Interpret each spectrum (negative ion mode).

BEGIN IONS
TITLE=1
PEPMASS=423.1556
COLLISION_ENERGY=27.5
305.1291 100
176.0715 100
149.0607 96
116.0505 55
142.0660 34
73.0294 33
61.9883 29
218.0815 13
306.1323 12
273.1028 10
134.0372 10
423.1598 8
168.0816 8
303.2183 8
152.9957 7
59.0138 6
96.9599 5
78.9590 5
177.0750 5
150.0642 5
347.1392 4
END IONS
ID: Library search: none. No confident formula. Low-mass fragments fit 142.0660 C10H8N-, 116.0505 C8H6N-, 73.0294 C3H5O2-, 59.0138 C2H3O2-.

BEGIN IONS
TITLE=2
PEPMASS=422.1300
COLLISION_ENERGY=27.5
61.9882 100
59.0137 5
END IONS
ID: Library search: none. Tentative formulas, best first: C16H24NO12- (score 0.78, explains 93%).

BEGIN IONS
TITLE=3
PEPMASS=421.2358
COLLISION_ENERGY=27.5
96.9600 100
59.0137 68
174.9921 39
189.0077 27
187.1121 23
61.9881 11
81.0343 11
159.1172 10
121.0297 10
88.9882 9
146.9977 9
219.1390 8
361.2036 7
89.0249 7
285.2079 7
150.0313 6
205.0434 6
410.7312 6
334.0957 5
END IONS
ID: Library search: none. No confident formula. Low-mass fragments fit 150.0313 C6H4N3O2-, 89.0249 C3H5O3-, 81.0343 C5H5O-, 59.0137 C2H3O2-.

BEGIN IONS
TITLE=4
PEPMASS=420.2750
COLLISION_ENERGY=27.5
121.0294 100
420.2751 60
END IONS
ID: Best ion formula, uncertain: C24H38NO5-.
Annotated peaks: 121.0294 C7H5O2-; 420.2751 C24H38NO5- (precursor)

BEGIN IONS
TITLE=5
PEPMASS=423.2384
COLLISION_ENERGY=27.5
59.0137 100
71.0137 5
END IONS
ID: Best ion formula, uncertain: C23H35O7-.
Annotated peaks: 59.0137 C2H3O2-; 71.0137 C3H3O2-

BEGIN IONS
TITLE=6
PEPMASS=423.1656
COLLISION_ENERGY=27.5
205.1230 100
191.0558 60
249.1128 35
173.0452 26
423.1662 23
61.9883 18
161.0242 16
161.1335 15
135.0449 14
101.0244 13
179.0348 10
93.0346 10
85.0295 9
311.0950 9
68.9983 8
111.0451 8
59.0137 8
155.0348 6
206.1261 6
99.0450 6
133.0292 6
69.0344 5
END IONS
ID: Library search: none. No confident formula. Low-mass fragments fit 161.1335 C12H17-, 111.0451 C6H7O2-, 101.0244 C4H5O3-, 99.0450 C5H7O2-, 93.0346 C6H5O-, 85.0295 C4H5O2-, 69.0344 C4H5O-, 59.0137 C2H3O2-.

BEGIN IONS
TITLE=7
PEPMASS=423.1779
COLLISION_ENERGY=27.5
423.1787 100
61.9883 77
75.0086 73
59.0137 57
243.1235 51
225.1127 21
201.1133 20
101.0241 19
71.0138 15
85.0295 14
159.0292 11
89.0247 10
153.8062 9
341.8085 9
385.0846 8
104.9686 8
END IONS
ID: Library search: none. No confident formula. Low-mass fragments fit 101.0241 C4H5O3-, 89.0247 C3H5O3-, 85.0295 C4H5O2-, 75.0086 C2H3O3-, 71.0138 C3H3O2-, 59.0137 C2H3O2-.

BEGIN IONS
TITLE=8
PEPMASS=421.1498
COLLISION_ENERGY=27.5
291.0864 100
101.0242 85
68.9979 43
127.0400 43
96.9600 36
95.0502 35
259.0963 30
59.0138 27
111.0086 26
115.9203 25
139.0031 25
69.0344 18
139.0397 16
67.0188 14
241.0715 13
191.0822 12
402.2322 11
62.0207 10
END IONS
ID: Best ion formula, uncertain: C21H25O9-.
Annotated peaks: 59.0138 C2H3O2-; 67.0188 C4H3O-; 68.9979 C3HO2-; 69.0344 C4H5O-; 95.0502 C6H7O-; 101.0242 C4H5O3-; 111.0086 C5H3O3-; 127.0400 C6H7O3-; 139.0397 C7H7O3-; 241.0715 C11H13O6-

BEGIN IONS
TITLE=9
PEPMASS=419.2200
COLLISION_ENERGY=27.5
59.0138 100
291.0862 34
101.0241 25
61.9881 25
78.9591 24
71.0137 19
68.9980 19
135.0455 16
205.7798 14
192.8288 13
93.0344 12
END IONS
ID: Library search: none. No confident formula. Low-mass fragments fit 93.0344 C6H5O-, 71.0137 C3H3O2-, 59.0138 C2H3O2-.

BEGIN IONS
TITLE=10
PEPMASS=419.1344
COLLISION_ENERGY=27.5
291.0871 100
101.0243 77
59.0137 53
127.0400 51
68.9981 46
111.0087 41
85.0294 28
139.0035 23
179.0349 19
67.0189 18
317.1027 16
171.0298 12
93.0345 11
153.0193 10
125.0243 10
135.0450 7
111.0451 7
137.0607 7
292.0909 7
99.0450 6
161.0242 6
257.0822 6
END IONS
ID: Ion formula C21H23O9-; adduct and structure open.
Annotated peaks: 59.0137 C2H3O2-; 67.0189 C4H3O-; 68.9981 C3HO2-; 85.0294 C4H5O2-; 93.0345 C6H5O-; 99.0450 C5H7O2-; 101.0243 C4H5O3-; 111.0087 C5H3O3-; 111.0451 C6H7O2-; 125.0243 C6H5O3-; 127.0400 C6H7O3-; 135.0450 C8H7O2-; 137.0607 C8H9O2-; 153.0193 C7H5O4-; 161.0242 C9H5O3-; 171.0298 C7H7O5-; 179.0349 C9H7O4-; 257.0822 C15H13O4-

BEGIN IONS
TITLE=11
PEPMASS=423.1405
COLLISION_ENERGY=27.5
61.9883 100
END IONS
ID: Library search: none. Tentative formulas, best first: C19H23N2O9- (score 0.36, explains 100%).

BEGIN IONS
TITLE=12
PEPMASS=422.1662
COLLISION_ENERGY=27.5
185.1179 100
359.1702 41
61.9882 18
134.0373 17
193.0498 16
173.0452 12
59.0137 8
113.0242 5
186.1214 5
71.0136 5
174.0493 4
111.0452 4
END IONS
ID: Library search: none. No confident formula. Low-mass fragments fit 113.0242 C5H5O3-, 59.0137 C2H3O2-.

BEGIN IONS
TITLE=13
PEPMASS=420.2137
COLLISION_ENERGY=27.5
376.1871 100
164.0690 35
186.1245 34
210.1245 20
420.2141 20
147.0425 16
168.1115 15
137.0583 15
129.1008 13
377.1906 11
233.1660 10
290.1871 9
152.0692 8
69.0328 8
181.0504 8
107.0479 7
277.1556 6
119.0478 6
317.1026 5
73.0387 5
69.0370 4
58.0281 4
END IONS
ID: Likely formula C21H31N3O6 ([M-H]-, ion C21H30N3O6-).

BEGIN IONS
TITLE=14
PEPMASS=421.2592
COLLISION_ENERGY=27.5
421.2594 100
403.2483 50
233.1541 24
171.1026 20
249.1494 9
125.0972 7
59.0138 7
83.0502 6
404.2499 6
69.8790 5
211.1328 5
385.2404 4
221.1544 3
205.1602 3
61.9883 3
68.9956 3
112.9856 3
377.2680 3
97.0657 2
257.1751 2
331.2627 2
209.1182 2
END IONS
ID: Likely formula C24H38O6 ([M-H]-, ion C24H37O6-).

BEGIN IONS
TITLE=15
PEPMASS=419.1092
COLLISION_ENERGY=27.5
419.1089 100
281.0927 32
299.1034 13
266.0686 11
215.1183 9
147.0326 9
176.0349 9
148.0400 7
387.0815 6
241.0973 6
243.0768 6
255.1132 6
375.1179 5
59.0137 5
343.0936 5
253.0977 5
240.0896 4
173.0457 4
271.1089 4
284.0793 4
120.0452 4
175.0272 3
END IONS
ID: Best ion formula, uncertain: C19H19N2O9-.

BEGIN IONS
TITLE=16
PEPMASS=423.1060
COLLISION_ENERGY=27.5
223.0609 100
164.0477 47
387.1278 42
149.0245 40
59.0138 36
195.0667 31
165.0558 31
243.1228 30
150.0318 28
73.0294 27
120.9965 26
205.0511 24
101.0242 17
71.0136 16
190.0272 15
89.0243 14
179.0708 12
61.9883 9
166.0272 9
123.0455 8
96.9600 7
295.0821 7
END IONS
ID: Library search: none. No confident formula. Low-mass fragments fit 123.0455 C7H7O2-, 101.0242 C4H5O3-, 89.0243 C3H5O3-, 73.0294 C3H5O2-, 71.0136 C3H3O2-, 59.0138 C2H3O2-.

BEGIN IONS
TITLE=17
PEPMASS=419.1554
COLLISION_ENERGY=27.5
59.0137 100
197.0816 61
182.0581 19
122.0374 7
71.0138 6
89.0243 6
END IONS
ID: Likely formula C16H24O9 ([M+CH3COO]-, ion C18H27O11-).
Annotated peaks: 59.0137 C2H3O2-; 71.0138 C3H3O2-; 89.0243 C3H5O3-; 182.0581 C9H10O4-•; 197.0816 C10H13O4-
Candidates for C16H24O9 [M+CH3COO]-, with the chance of each: COc1cc(CC(O)CO)ccc1OC1OC(CO)C(O)C(O)C1O (10%); COc1cc(OC2OC(CO)C(O)C(O)C2O)ccc1CC(O)CO (4%); something else (86%)

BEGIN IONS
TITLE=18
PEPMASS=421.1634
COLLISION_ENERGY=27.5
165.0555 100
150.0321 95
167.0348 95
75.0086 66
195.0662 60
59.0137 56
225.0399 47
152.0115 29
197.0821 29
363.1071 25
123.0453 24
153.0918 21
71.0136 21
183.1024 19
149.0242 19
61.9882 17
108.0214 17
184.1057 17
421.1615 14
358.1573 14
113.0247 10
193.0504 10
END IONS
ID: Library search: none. No confident formula. Low-mass fragments fit 123.0453 C7H7O2-, 113.0247 C5H5O3-, 75.0086 C2H3O3-, 71.0136 C3H3O2-, 59.0137 C2H3O2-.

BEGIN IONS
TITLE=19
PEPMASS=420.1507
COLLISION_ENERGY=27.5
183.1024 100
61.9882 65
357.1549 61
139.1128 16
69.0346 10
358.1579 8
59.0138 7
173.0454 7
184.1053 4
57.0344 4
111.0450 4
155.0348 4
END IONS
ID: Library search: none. No confident formula. Low-mass fragments fit 139.1128 C9H15O-, 69.0346 C4H5O-, 59.0138 C2H3O2-.

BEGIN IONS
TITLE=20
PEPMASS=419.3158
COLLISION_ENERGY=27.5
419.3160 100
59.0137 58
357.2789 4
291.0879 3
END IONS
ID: Likely formula C26H44O4 ([M-H]-, ion C26H43O4-). Class: Steroids and steroid derivatives.
Annotated peaks: 59.0137 C2H3O2-; 419.3160 C26H43O4- (precursor)
Candidates for C26H44O4 [M-H]-, with the chance of each: Obeticholic acid, CCC1C(O)C2C3CCC(C(C)CCC(=O)O)C3(C)CCC2C2(C)CCC(O)CC12 (8%); CC(CCC(=O)O)C1CCC2C3CCC4CC(OCCO)CCC4(C)C3CCC12C (6%); CC(CCC(O)CC(=O)O)C1CCC2C3CCC4CC(O)CCC4(C)C3CCC12C (in silico) (6%); something else (80%)

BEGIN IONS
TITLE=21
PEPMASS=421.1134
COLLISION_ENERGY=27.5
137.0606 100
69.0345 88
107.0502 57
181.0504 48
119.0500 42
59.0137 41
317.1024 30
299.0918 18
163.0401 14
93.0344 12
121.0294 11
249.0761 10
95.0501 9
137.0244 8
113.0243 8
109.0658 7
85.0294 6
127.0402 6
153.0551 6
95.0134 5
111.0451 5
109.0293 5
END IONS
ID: Likely formula C20H22O10 ([M-H]-, ion C20H21O10-).
Annotated peaks: 59.0137 C2H3O2-; 69.0345 C4H5O-; 85.0294 C4H5O2-; 93.0344 C6H5O-; 95.0134 C5H3O2-; 95.0501 C6H7O-; 107.0502 C7H7O-; 109.0293 C6H5O2-; 109.0658 C7H9O-; 111.0451 C6H7O2-; 113.0243 C5H5O3-; 119.0500 C8H7O-; 121.0294 C7H5O2-; 127.0402 C6H7O3-; 137.0244 C7H5O3-; 137.0606 C8H9O2-; 153.0551 C8H9O3-; 163.0401 C9H7O3-; 181.0504 C9H9O4-

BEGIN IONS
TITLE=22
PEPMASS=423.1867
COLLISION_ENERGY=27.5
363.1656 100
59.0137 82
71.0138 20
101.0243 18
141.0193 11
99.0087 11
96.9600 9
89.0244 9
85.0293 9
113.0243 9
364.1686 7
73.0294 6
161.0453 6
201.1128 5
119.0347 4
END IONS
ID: Best ion formula, uncertain: C18H31O11-.
Annotated peaks: 59.0137 C2H3O2-; 71.0138 C3H3O2-; 73.0294 C3H5O2-; 85.0293 C4H5O2-; 89.0244 C3H5O3-; 99.0087 C4H3O3-; 101.0243 C4H5O3-; 113.0243 C5H5O3-; 119.0347 C4H7O4-; 141.0193 C6H5O4-; 161.0453 C6H9O5-; 201.1128 C10H17O4-

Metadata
Species named by the depositors: Osmanthus fragrans
MS platform: Q Exactive
Title: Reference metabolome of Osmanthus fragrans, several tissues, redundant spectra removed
